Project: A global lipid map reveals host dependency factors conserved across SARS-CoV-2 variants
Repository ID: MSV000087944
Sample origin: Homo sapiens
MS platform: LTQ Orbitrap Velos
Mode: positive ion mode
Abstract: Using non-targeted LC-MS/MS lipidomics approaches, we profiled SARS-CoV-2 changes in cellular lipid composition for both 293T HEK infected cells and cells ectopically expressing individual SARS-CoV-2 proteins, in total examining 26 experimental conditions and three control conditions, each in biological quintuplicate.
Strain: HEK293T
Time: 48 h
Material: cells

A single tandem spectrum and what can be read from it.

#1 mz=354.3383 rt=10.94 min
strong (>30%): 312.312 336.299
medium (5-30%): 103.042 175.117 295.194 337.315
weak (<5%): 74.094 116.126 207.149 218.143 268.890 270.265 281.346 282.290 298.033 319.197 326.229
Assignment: Best ion formula, uncertain: C22H44NO2+. This scan alone may not settle the call.
